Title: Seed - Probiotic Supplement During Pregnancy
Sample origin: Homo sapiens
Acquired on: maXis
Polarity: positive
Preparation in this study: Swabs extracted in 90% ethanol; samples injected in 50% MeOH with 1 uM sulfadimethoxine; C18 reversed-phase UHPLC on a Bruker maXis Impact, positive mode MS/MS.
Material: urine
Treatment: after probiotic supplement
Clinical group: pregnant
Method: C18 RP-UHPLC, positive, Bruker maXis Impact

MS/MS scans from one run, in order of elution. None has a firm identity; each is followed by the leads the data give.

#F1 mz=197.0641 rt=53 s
(94.0278 16) C5H4NO+ | (97.0251 6) | (112.0394 15) C5H6NO2+ (C2H3N3O lost) | (122.0222 5) | (140.0450 100) C5H6N3O2+ (C2H3NO lost) | (141.0483 8) | (151.0513 7) | (158.0534 4) | (182.0429 13) C6H6N4O3+• | (197.0670 23) precursor
Result: C7H9N4O3+; most likely C7H8N4O3 as [M+H]+. No structure assigned. (p = 0.87).
Candidates for C7H8N4O3 [M+H]+, with the chance of each: 1,7-dimethyluric acid, Cn1c(=O)[nH]c2[nH]c(=O)n(C)c2c1=O 40% | 1,9-dimethyluric acid, Cn1c(=O)[nH]c2c([nH]c(=O)n2C)c1=O 9% | something else 51%

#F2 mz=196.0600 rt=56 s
(65.0391 8) C5H5+ | (70.0654 13) | (93.0338 15) C6H5O+ | (98.0596 24) C5H8NO+ (C4H2O3 lost) | (107.0478 11) | (111.0447 9) C6H7O2+ (C3H3NO2 lost) | (121.0288 100) C7H5O2+ (C2H5NO2 lost) | (122.0328 8) | (140.0460 25) C7H8O3+• | (150.0912 6)
Result: Tentatively m-Hydroxyhippuric acid, O=C(O)CNC(=O)c1cccc(O)c1 (C9H9NO4, [M+H]+). (p = 0.52).
Candidates for C9H9NO4 [M+H]+, with the chance of each: m-Hydroxyhippuric acid, O=C(O)CNC(=O)c1cccc(O)c1 52% | Salicyluric acid, O=C(O)CNC(=O)c1ccccc1O 6% | 4-Hydroxyhippuric acid, O=C(O)CNC(=O)c1ccc(O)cc1 3% | something else 39%

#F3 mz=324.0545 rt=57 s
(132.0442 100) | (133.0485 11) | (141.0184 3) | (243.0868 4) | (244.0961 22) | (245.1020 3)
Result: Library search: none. Ranked ion formulas (unconfirmed): C9H19NNaO6S2+, score 0.11.

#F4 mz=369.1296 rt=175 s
(113.0221 4) C5H5O3+ | (117.0345 4) | (130.0652 100) C9H8N+ | (131.0679 11) | (145.0288 26) C9H5O2+ | (176.0705 65) C10H10NO2+ | (177.0540 54) C10H9O3+ | (193.0514 3)
Result: C16H21N2O8+; most likely C16H17NO8 as [M+NH4]+. No structure assigned. (p = 0.78).
Candidates for C16H17NO8 [M+NH4]+, with the chance of each: Indolylacetylglucuronide, O=C(Cc1c[nH]c2ccccc12)OC1OC(C(=O)O)C(O)C(O)C1O 13% | O=C(O)Cc1cn(C2OC(C(=O)O)C(O)C(O)C2O)c2ccccc12 (in silico) 4% | something else 83%

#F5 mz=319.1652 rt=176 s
(85.0277 25) C4H5O2+ | (130.0650 100) C9H8N+ | (131.0685 9) | (144.1014 5) C7H14NO2+ | (176.0692 13) C10H10NO2+ | (260.0918 6) C14H14NO4+ (C3H9N lost) | (319.1648 8) precursor
Result: Tentatively C[N+](C)(C)CC(CC(=O)[O-])OC(=O)Cc1c[nH]c2ccccc12 (C17H22N2O4, [M+H]+). Class: Indoles and derivatives. (p = 0.64).
Candidates for C17H22N2O4 [M+H]+, with the chance of each: C[N+](C)(C)CC(CC(=O)[O-])OC(=O)Cc1c[nH]c2ccccc12 64% | something else 36%

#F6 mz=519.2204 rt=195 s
(181.0104 15) C6H6NaO5+ | (199.0210 100) C6H8NaO6+ | (200.0229 8) | (217.0289 10) | (341.1032 9) | (343.1152 7) C17H20NaO6+ | (343.1883 44) C19H28NaO4+ | (344.1876 13) | (361.2003 10) C21H29O5+ | (519.2206 50) precursor
Result: C25H36NaO10+; most likely C25H36O10 as [M+Na]+. No structure assigned. (p = 0.86)

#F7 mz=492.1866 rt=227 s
(107.0486 30) C7H7O+ | (133.0642 100) C9H9O+ | (134.0679 15) | (235.1119 11) C17H15O+ | (263.1066 34) C18H15O2+ | (281.1172 49) C18H17O3+ | (282.1206 19) | (299.1263 46) C18H19O4+ | (300.1310 10) | (321.1111 37)
Result: Tentatively Enterolactone 3''-glucuronide, O=C1OCC(Cc2cccc(OC3OC(C(=O)O)C(O)C(O)C3O)c2)C1Cc1cccc(O)c1 or a related isomer (C24H26O10, [M+NH4]+). Class: Lignan glycosides. (p = 0.51).
Candidates for C24H26O10 [M+NH4]+, with the chance of each: Enterolactone 3''-glucuronide, O=C1OCC(Cc2cccc(OC3OC(C(=O)O)C(O)C(O)C3O)c2)C1Cc1cccc(O)c1 26% | Enterolactone 3'-glucuronide, O=C1OCC(Cc2cccc(O)c2)C1Cc1cccc(OC2OC(C(=O)O)C(O)C(O)C2O)c1 24% | something else 50%

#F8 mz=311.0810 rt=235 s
(92.0494 23) C6H6N+ (*c1ccc(N)cc1) | (108.0443 45) C6H6NO+ | (154.0607 12) C6H8N3O2+ (*Nc1cc(OC)nc(OC)n1) | (156.0112 36) C6H6NO2S+ (*S(=O)(=O)c1ccc(N)cc1) | (156.0767 100) C6H10N3O2+ (*Nc1cc(OC)nc(OC)n1) | (157.0795 8) | (173.0584 9) | (218.0224 7) C6H8N3O4S+ (*S(=O)(=O)Nc1cc(OC)nc(OC)n1) | (245.1034 11) C12H13N4O2+ (H2O2S lost) | (311.0810 16) precursor
Result: Likely Sulfadimethoxine, COc1cc(NS(=O)(=O)c2ccc(N)cc2)nc(OC)n1 (C12H14N4O4S, [M+H]+). Class: Benzene and substituted derivatives. (p = 0.79).
Candidates for C12H14N4O4S [M+H]+, with the chance of each: Sulfadimethoxine, COc1cc(NS(=O)(=O)c2ccc(N)cc2)nc(OC)n1 79% | sulphamoprine, COc1cc(OC)nc(NS(=O)(=O)c2ccc(N)cc2)n1 9% | Sulfadoxine, COc1ncnc(NS(=O)(=O)c2ccc(N)cc2)c1OC 5% | something else 7%

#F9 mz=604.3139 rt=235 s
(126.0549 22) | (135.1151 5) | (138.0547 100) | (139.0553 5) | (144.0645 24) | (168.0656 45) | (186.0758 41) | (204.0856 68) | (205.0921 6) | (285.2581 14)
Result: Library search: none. No confident formula. Low-mass fragments fit 168.0656 C8H10NO3+, 144.0645 C6H10NO3+, 138.0547 C7H8NO2+, 126.0549 C6H8NO2+.

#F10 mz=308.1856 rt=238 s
(81.0703 7) C6H9+ | (85.0283 100) C4H5O2+ | (86.0313 11) | (105.0704 9) C8H9+ | (123.0443 11) C7H7O2+ | (131.0862 6) C10H11+ | (144.1022 11) C7H14NO2+ | (147.0798 46) C10H11O+ | (165.0924 23) | (249.1127 9) C14H17O4+ (C3H9N lost)
Result: C17H26NO4+; most likely C17H25NO4 as [M+H]+. No structure assigned. (p = 0.70).
Candidates for C17H25NO4 [M+H]+, with the chance of each: CC(C)c1ccc(C(=O)OC(CC(=O)[O-])C[N+](C)(C)C)cc1 (in silico) 13% | CCCc1ccc(C(=O)OC(CC(=O)[O-])C[N+](C)(C)C)cc1 (in silico) 4% | something else 83%

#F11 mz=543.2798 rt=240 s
(141.0164 23) | (253.1963 23) | (271.2034 28) | (311.1996 48) | (313.2154 23) C21H29O2+ | (329.2122 100) C21H29O3+ | (330.2183 27) | (331.2281 52) | (347.2213 82) C21H31O4+ | (348.2278 23) C21H32O4+•
Result: C27H43O11+; most likely C27H42O11 as [M+H]+. No structure assigned. (p = 0.73).
Candidates for C27H42O11 [M+H]+, with the chance of each: Cortolone-3-glucuronide, CC12CC(OC3OC(C(=O)O)C(O)C(O)C3O)CCC1CCC1C2C(=O)CC2(C)C1CCC2(O)C(O)CO 27% | CC12CCC(O)CC1CCC1C2C(O)CC2(C)C1CCC2(O)C(=O)COC1OC(C(=O)O)C(O)C(O)C1O 10% | CC12CCC(OC3OC(C(=O)O)C(O)C(O)C3O)CC1CCC1C2C(=O)CC2(C)C1CCC2(O)C(O)CO 9% | CC12CCC(O)CC1CCC1C2C(=O)CC2(C)C1CCC2(OC(=O)C(O)C(O)C(O)C(O)CO)C(=O)CO 5% | something else 49%

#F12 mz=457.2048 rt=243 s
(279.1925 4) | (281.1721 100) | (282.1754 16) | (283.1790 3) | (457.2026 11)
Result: Likely metal adduct ion. (p = 0.64)

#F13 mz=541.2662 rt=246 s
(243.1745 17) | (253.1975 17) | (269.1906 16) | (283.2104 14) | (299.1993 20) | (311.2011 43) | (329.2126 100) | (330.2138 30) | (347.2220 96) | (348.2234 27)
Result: Best ion formula, uncertain: C27H41O11+. This scan alone may not settle the call.

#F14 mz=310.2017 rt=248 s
(79.0542 6) C6H7+ | (85.0286 100) C4H5O2+ | (86.0311 7) | (91.0548 5) C7H7+ | (93.0687 12) C7H9+ | (107.0498 7) C7H7O+ | (144.1022 16) C7H14NO2+ | (149.0954 11) C10H13O+ | (251.1225 6) | (310.2001 16) precursor
Result: A weak lead: CAR 10:3, C17H27NO4, [M+H]+. (p = 0.62)

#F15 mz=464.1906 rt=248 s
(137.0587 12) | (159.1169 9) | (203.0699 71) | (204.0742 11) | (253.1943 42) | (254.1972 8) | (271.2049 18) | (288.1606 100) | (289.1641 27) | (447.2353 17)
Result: The ion is C23H30NO9+.

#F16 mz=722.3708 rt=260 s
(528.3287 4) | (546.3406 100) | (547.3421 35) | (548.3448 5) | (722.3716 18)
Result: C35H57NNaO13+; most likely C35H57NO13 as [M+Na]+. No structure assigned. This ion alone may not settle the call. (p = 0.85)

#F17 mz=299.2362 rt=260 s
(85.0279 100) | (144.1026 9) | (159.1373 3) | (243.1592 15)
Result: The ion is C21H31O+. This scan alone may not settle the call. Some main peaks are unassigned, so the spectrum may be mixed.

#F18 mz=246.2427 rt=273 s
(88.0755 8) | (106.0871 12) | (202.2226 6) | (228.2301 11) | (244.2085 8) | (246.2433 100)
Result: The ion is C14H32NO2+.

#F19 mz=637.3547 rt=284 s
(461.2226 3) | (461.3247 100) | (462.3307 21) | (463.3213 4) C31H43O3+ | (479.3297 6) | (637.3591 26) precursor
Result: C32H54NaO11+; most likely C32H54O11 as [M+Na]+. No structure assigned. This ion alone may not settle the call. (p = 0.70)

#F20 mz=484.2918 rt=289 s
(135.1143 5) | (141.0173 20) C6H5O4+ | (145.1017 8) C11H13+ | (159.1168 6) C12H15+ | (173.1332 7) | (215.1793 20) C16H23+ | (255.2104 100) C19H27+ | (256.2131 22) | (273.2211 35) C19H29O+ | (274.2242 8)
Result: [M+NH4]+ of C25H38O8; probably Androsterone glucuronide, CC12CCC3C(CCC4CC(OC5OC(C(=O)O)C(O)C(O)C5O)CCC43C)C1CCC2=O or a near isomer. Class: Steroids and steroid derivatives. (p = 0.74).
Candidates for C25H38O8 [M+NH4]+, with the chance of each: Androsterone glucuronide, CC12CCC3C(CCC4CC(OC5OC(C(=O)O)C(O)C(O)C5O)CCC43C)C1CCC2=O 74% | 5alpha-dihydrotestosterone 17-O-(beta-glucuronate), CC12CCC(=O)CC1CCC1C2CCC2(C)C(OC3OC(C(=O)O)C(O)C(O)C3O)CCC12 5% | something else 21%

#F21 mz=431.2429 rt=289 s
(105.0734 11) | (133.1011 9) C10H13+ | (145.1006 9) C11H13+ | (147.1174 29) C11H15+ | (159.1163 32) C12H15+ | (161.1308 31) | (173.1318 29) C13H17+ | (255.2108 100) C19H27+ | (256.2152 29) | (431.2417 16) precursor
Result: [M+H-2H2O]+ of C25H38O8; probably Androsterone glucuronide, CC12CCC3C(CCC4CC(OC5OC(C(=O)O)C(O)C(O)C5O)CCC43C)C1CCC2=O or a near isomer. Class: Steroids and steroid derivatives. (p = 0.82).
Candidates for C25H38O8 [M+H-2H2O]+, with the chance of each: Androsterone glucuronide, CC12CCC3C(CCC4CC(OC5OC(C(=O)O)C(O)C(O)C5O)CCC43C)C1CCC2=O 82% | 5alpha-dihydrotestosterone 17-O-(beta-glucuronate), CC12CCC(=O)CC1CCC1C2CCC2(C)C(OC3OC(C(=O)O)C(O)C(O)C3O)CCC12 6% | something else 12%

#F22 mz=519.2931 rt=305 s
(149.1313 6) C11H17+ | (157.0103 4) C4H6NaO5+ | (163.0003 12) C6H4NaO4+ | (181.0105 7) C6H6NaO5+ | (189.1648 5) | (199.0214 100) C6H8NaO6+ | (200.0269 5) | (217.0320 20) C6H10NaO7+ | (285.2582 8) C21H33+ | (519.2949 50) precursor
Result: [M+Na]+ of C27H44O8; probably Pregnanediol glucuronide, CC(O)C1CCC2C3CCC4CC(OC5OC(C(=O)O)C(O)C(O)C5O)CCC4(C)C3CCC12C or a near isomer. Class: Steroids and steroid derivatives. (p = 0.72).
Candidates for C27H44O8 [M+Na]+, with the chance of each: Pregnanediol glucuronide, CC(O)C1CCC2C3CCC4CC(OC5OC(C(=O)O)C(O)C(O)C5O)CCC4(C)C3CCC12C 72% | something else 28%

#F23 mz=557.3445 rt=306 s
(95.0857 6) C7H11+ | (135.1163 10) C10H15+ | (141.0171 18) C6H5O4+ | (149.1323 15) C11H17+ | (175.1459 11) | (189.1643 13) C14H21+ | (203.1793 9) C15H23+ | (285.2576 100) C21H33+ | (286.2622 25) | (303.2682 6) C21H35O+
Result: C28H49N2O9+; most likely C28H45NO9 as [M+NH4]+. No structure assigned. Class: Steroids and steroid derivatives. (p = 0.76).
Candidates for C28H45NO9 [M+NH4]+, with the chance of each: CC(OC1OC(C(=O)O)C(O)C(O)C1O)C1CCC2C3CCC4CC(OC(N)=O)CCC4(C)C3CCC12C (in silico) 7% | CC(OC(N)=O)C1CCC2C3CCC4CC(OC5OC(C(=O)O)C(O)C(O)C5O)CCC4(C)C3CCC12C (in silico) 3% | something else 90%

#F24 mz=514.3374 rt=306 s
(135.1152 9) | (141.0188 16) C6H5O4+ | (149.1322 16) C11H17+ | (163.1485 10) C12H19+ | (175.1475 15) C13H19+ | (189.1646 18) | (199.0206 15) | (203.1788 14) C15H23+ | (285.2574 100) C21H33+ | (286.2611 16)
Result: Tentatively Pregnanediol glucuronide, CC(O)C1CCC2C3CCC4CC(OC5OC(C(=O)O)C(O)C(O)C5O)CCC4(C)C3CCC12C or a related isomer (C27H44O8, [M+NH4]+). Class: Steroids and steroid derivatives. (p = 0.56).
Candidates for C27H44O8 [M+NH4]+, with the chance of each: Pregnanediol glucuronide, CC(O)C1CCC2C3CCC4CC(OC5OC(C(=O)O)C(O)C(O)C5O)CCC4(C)C3CCC12C 56% | CC(O)C1CCC2C3CCC4CC(OC5C(O)OC(C(=O)O)C(O)C5O)CCC4(C)C3CCC12C 4% | CC1CC2CC(OC3OC(C(=O)O)C(O)C(O)C3O)CCC2(C)C2CCC3(C)C(CCC3(C)O)C12 3% | CC(OC1OC(C(=O)O)C(O)C(O)C1O)C1CCC2C3CCC4CC(O)CCC4(C)C3CCC12C (in silico) 3% | something else 34%

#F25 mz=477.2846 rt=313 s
(135.1180 22) | (147.1169 17) C11H15+ | (161.1321 21) C12H17+ | (173.1347 30) | (201.1620 17) | (231.2114 18) C17H27+ | (257.2273 33) | (283.2426 100) C21H31+ | (284.2442 32) | (301.2525 57) C21H33O+
Result: Best ion formula, uncertain: C27H41O7+. This ion alone may not settle the call. (p = 0.84)

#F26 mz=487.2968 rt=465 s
(90.9753 6) | (263.0473 40) | (264.0534 11) | (319.1087 76) C17H20O4P+ | (320.1112 16) | (375.1714 100) C21H28O4P+ | (376.1758 23) | (431.2312 10) | (432.2379 5)
Result: Tentatively CC(C)(C)c1cc2c(c(C(C)(C)C)c1)OP(=O)(O)Oc1c(cc(C(C)(C)C)cc1C(C)(C)C)C2 (C29H43O4P, [M+H]+). Class: Organic phosphoric acids and derivatives. (p = 0.58).
Candidates for C29H43O4P [M+H]+, with the chance of each: CC(C)(C)c1cc2c(c(C(C)(C)C)c1)OP(=O)(O)Oc1c(cc(C(C)(C)C)cc1C(C)(C)C)C2 58% | something else 42%

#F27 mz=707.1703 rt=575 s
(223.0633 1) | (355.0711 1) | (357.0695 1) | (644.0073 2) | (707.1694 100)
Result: Likely siloxane background ion. This scan alone may not settle the call. (p = 0.93)

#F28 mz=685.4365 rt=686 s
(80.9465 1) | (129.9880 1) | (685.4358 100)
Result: The ion is C42H63NaO4P+. This ion alone may not settle the call.

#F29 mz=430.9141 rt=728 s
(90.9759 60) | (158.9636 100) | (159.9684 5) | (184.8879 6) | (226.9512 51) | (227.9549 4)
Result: Reads as salt cluster ion (C6H6O12Na7+). (p = 0.84)

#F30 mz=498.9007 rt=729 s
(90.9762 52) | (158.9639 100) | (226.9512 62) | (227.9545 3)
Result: Reads as salt cluster ion (C7H3O10F6Na6+). (p = 0.96)
